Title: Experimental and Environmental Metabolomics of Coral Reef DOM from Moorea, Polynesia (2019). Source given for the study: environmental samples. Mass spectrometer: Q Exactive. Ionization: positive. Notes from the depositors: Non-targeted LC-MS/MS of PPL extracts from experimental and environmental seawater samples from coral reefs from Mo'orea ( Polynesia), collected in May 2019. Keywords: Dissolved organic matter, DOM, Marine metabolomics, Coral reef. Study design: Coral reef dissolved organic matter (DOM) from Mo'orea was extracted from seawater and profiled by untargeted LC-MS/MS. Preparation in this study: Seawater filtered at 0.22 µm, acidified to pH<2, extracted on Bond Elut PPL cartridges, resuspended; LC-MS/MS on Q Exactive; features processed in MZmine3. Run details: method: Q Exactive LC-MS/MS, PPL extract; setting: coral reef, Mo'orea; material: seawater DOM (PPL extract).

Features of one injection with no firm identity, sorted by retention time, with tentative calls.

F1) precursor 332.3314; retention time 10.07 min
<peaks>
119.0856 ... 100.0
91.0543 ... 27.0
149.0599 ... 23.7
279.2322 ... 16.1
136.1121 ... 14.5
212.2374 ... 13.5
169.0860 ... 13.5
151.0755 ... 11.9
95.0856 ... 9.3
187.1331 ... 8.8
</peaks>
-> Low-mass fragments fit 136.1121 C9H14N+, 119.0856 C9H11+, 95.0856 C7H11+, 91.0543 C7H7+. Often a marker: 91.0543 (benzyl or tropylium); isomers are possible. Tentative formulas, best first: C23H42N+ 0.23.

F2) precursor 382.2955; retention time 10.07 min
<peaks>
89.0598 ... 100.0
133.0860 ... 54.9
167.1067 ... 54.4 "C10H15O2+"
107.0856 ... 53.1 "C8H11+"
149.0962 ... 47.6 "C10H13O+"
203.0834 ... 41.2
239.1489 ... 35.9
350.2695 ... 34.1 "C21H36NO3+ (loss of CH4O)"
154.1226 ... 33.2 "C9H16NO+"
172.1333 ... 28.2 "C9H18NO2+"
</peaks>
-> Best ion formula, uncertain: C22H40NO4+. Estimated probability 0.88.

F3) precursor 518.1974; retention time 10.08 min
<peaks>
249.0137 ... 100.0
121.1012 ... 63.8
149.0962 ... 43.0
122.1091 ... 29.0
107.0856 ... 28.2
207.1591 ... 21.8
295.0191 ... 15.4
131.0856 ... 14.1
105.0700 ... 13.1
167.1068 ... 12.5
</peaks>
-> Low-mass fragments fit 167.1068 C10H15O2+, 149.0962 C10H13O+, 131.0856 C10H11+, 121.1012 C9H13+, 107.0856 C8H11+, 105.0700 C8H9+. Tentative formulas, best first: C23H37NO8PS+ 0.09.
